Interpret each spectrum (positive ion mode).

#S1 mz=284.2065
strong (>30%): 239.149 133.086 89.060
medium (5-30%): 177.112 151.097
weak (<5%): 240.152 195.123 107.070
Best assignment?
Tentatively 3,6,9,12,15-Pentaoxaheptadecan-1-ol, CCOCCOCCOCCOCCOCCO (C12H26O6, [M+NH4]+). Class: Organooxygen compounds. tR 58 s.
Peak assignments: 89.060 C4H9O2+ loss of C8H21NO4 | 133.086 C6H13O3+ loss of C6H17NO3 | 151.097 C6H15O4+ loss of C6H15NO2 | 195.123 C8H19O5+ loss of C4H11NO | 239.149 C10H23O6+ loss of C2H7N
Possible structures for C12H26O6 [M+NH4]+ (probability): 55% 3,6,9,12,15-Pentaoxaheptadecan-1-ol, CCOCCOCCOCCOCCOCCO | 45% not listed

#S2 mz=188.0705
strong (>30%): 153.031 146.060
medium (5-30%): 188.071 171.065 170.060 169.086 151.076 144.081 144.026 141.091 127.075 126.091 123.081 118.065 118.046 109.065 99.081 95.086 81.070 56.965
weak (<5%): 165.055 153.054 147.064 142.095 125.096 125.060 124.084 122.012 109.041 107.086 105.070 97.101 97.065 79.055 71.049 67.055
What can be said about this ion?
The ion is C11H10NO2+. tR 58 s.

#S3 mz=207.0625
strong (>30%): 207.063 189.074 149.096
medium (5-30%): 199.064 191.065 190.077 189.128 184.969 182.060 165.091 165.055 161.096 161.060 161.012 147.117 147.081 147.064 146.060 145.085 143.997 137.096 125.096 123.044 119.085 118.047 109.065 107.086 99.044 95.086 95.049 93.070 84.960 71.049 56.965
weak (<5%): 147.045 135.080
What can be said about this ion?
The ion is C9H12NaO4+. Another ion of the same compound would help confirm this. tR 60 s.

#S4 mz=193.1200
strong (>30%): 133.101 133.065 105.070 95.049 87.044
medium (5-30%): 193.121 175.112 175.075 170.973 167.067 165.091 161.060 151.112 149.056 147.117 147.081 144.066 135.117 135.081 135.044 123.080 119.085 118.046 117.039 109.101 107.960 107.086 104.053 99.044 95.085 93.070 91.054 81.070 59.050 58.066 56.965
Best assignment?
Fragments with one fitting formula: 135.081 C9H11O+, 119.085 C9H11+, 109.101 C8H13+, 99.044 C5H7O2+, 95.085 C7H11+, 87.044 C4H7O2+, 81.070 C6H9+, 59.050 C3H7O+, 58.066 C3H8N+. tR 62 s.

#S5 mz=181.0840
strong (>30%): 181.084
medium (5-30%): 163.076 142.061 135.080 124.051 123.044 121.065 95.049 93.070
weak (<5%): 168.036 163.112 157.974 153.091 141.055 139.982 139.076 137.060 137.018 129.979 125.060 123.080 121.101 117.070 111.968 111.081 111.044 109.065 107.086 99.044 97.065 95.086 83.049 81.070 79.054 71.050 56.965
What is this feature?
Fragments with one fitting formula: 142.061 C5H8N3O2+, 125.060 C7H9O2+, 117.070 C9H9+, 111.081 C7H11O+, 109.065 C7H9O+, 107.086 C8H11+, 99.044 C5H7O2+, 97.065 C6H9O+, 95.086 C7H11+, 83.049 C5H7O+, 81.070 C6H9+, 71.050 C4H7O+. tR 62 s.

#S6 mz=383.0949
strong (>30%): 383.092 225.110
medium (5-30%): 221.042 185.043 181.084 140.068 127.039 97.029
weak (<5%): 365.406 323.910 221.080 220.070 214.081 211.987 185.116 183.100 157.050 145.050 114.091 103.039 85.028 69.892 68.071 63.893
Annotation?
Mass differences fit C6H10O5 to 221.042. Fragments with one fitting formula: 103.039 C4H7O3+, 97.029 C5H5O2+, 85.028 C4H5O2+. tR 63 s.

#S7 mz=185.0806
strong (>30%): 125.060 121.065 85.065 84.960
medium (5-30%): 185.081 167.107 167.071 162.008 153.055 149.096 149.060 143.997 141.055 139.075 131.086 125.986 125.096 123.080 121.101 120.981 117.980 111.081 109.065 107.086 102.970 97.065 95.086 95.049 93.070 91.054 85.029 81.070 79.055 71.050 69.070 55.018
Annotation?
Ion C9H13O4+, likely [M+H]+ of C9H12O4; structure open. tR 63 s.
Peak assignments: 55.018 C3H3O+ loss of C6H10O3 | 69.070 C5H9+ loss of C4H4O4 | 71.050 C4H7O+ loss of C5H6O3 | 79.055 C6H7+ loss of C3H6O4 | 81.070 C6H9+ loss of C3H4O4 | 85.029 C4H5O2+ loss of C5H8O2 | 85.065 C5H9O+ loss of C4H4O3 | 91.054 C7H7+ loss of C2H6O4 | 93.070 C7H9+ loss of C2H4O4 | 95.049 C6H7O+ loss of C3H6O3 | 95.086 C7H11+ loss of C2H2O4 | 97.065 C6H9O+ loss of C3H4O3 | 107.086 C8H11+ loss of CH2O4 | 109.065 C7H9O+ loss of C2H4O3 | 111.081 C7H11O+ loss of C2H2O3 | 121.065 C8H9O+ loss of CH2O2 + H2O | 125.060 C7H9O2+ loss of C2H4O2 | 139.075 C8H11O2+ loss of CH2O2 | 141.055 C7H9O3+ loss of C2H4O | 149.060 C9H9O2+ loss of 2 H2O | 153.055 C8H9O3+ loss of CH4O | 167.071 C9H11O3+ loss of H2O | 185.081 precursor

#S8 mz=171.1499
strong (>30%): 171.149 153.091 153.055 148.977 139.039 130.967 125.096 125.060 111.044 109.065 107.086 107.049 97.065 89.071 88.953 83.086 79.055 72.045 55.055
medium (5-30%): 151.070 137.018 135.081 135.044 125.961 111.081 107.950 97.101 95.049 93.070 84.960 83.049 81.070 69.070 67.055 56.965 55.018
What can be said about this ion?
Tentative composition C9H19N2O+. This scan alone may not settle the call. tR 63 s.

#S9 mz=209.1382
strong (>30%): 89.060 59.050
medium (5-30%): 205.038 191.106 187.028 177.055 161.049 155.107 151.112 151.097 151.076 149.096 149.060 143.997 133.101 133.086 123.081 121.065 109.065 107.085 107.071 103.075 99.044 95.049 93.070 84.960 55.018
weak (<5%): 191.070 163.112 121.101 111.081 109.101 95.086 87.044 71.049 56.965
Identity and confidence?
Ion C9H21O5+, likely [M+H]+ of C9H20O5; structure open. tR 64 s.
Peak assignments: 55.018 C3H3O+ loss of C6H18O4 | 59.050 C3H7O+ loss of C6H14O4 | 71.049 C4H7O+ loss of C5H14O4 | 87.044 C4H7O2+ loss of C5H14O3 | 89.060 C4H9O2+ loss of C5H12O3 | 93.070 C7H9+ loss of C2H12O5 | 95.049 C6H7O+ loss of C3H14O4 | 95.086 C7H11+ loss of C2H10O5 | 99.044 C5H7O2+ loss of C4H14O3 | 103.075 C5H11O2+ loss of C4H10O3 | 107.071 C4H11O3+ loss of C5H10O2 | 107.085 C8H11+ loss of CH10O5 | 109.065 C7H9O+ loss of C2H12O4 | 109.101 C8H13+ loss of CH8O5 | 111.081 C7H11O+ loss of C2H10O4 | 121.065 C8H9O+ loss of CH12O4 | 133.086 C6H13O3+ loss of C3H8O2 | 151.097 C6H15O4+ loss of C3H6O | 155.107 C9H15O2+ loss of 3 H2O
Possible structures for C9H20O5 [M+H]+ (probability): 47% COCCOCCOCCOCCO | 4% 1-[2-[2-(2-hydroxyethoxy)ethoxy]ethoxy]propan-1-ol, CCC(O)OCCOCCOCCO | 3% 3-[2-[2-(2-hydroxyethoxy)ethoxy]ethoxy]propan-1-ol, OCCCOCCOCCOCCO (in silico) | 46% not listed

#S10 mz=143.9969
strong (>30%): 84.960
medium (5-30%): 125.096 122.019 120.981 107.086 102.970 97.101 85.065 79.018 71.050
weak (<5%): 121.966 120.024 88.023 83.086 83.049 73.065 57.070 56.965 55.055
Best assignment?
Fragments with one fitting formula: 79.018 C5H3O+. tR 65 s.

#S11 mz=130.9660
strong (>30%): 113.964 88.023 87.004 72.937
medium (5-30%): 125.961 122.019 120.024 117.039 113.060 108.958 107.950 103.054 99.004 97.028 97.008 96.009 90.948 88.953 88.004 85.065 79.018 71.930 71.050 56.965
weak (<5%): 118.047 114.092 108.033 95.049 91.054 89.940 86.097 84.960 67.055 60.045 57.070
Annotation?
Reads as iron adduct ion (FeC2H5NO2+). tR 65 s.

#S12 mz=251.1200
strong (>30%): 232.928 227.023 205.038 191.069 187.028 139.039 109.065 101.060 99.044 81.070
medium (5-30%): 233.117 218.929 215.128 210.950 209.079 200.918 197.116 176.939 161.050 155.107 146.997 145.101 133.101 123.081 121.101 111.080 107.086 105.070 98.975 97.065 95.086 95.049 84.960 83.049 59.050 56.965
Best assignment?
Fragments with one fitting formula: 145.101 C11H13+, 133.101 C10H13+, 107.086 C8H11+, 105.070 C8H9+, 95.086 C7H11+, 83.049 C5H7O+, 81.070 C6H9+, 59.050 C3H7O+. tR 66 s.

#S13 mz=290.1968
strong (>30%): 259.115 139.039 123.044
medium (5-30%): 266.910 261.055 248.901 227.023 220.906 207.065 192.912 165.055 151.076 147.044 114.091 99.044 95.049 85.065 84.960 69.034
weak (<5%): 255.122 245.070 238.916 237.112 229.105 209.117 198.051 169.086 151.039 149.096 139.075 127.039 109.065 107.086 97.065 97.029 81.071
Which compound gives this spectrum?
Fragments with one fitting formula: 99.044 C5H7O2+, 85.065 C5H9O+, 69.034 C4H5O+. tR 67 s.

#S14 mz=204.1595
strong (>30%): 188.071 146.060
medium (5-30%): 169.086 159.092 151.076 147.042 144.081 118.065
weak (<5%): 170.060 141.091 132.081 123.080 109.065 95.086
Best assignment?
Tentative composition C10H22NO3+. This scan alone may not settle the call. Much of the strong signal is not assigned to this ion. tR 67 s.

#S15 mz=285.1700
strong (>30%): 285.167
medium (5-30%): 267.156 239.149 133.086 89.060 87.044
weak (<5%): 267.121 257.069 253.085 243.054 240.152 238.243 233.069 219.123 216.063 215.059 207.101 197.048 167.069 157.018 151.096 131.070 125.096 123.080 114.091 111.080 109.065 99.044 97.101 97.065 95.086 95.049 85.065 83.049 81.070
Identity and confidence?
Fragments with one fitting formula: 97.101 C7H13+, 95.086 C7H11+, 89.060 C4H9O2+, 87.044 C4H7O2+, 85.065 C5H9O+, 81.070 C6H9+. tR 67 s.

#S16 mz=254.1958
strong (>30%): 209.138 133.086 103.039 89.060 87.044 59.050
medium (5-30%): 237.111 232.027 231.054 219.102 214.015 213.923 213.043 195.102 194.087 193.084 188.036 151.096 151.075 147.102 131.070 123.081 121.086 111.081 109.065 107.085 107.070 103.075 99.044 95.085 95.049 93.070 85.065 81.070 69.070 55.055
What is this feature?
Ion C11H28NO5+, likely [M+NH4]+ of C11H24O5; structure open. Class: Organooxygen compounds. tR 68 s.
Peak assignments: 55.055 C4H7+ loss of C7H21NO5 | 59.050 C3H7O+ loss of C8H21NO4 | 69.070 C5H9+ loss of C6H19NO5 | 81.070 C6H9+ loss of C5H19NO5 | 85.065 C5H9O+ loss of C6H19NO4 | 87.044 C4H7O2+ loss of C7H21NO3 | 89.060 C4H9O2+ loss of C7H19NO3 | 93.070 C7H9+ loss of C4H19NO5 | 95.049 C6H7O+ loss of C5H21NO4 | 95.085 C7H11+ loss of C4H17NO5 | 99.044 C5H7O2+ loss of C6H21NO3 | 103.039 C4H7O3+ loss of C7H21NO2 | 103.075 C5H11O2+ loss of C6H17NO3 | 107.070 C4H11O3+ loss of C7H17NO2 | 107.085 C8H11+ loss of C3H17NO5 | 109.065 C7H9O+ loss of C4H19NO4 | 111.081 C7H11O+ loss of C4H17NO4 | 131.070 C6H11O3+ loss of C5H17NO2 | 133.086 C6H13O3+ loss of C5H15NO2 | 151.096 C6H15O4+ loss of C5H13NO | 209.138 C9H21O5+ loss of C2H7N
Possible structures for C11H24O5 [M+NH4]+ (probability): 15% 2-[2-[2-(1-ethoxypropan-2-yloxy)ethoxy]ethoxy]ethanol, CCOCC(C)OCCOCCOCCO | 7% CCOC(C)COCCOCCOCCO (in silico) | 78% not listed

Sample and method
Source: Homo sapiens
Mass spectrometer: Q Exactive
Material: nasal cavity
Clinical group: healthy
Method: C18 positive ESI, Q Exactive
Extract: ethanol-water (9:1)
Dataset: Amerindians UrbanizationGradient
Accession: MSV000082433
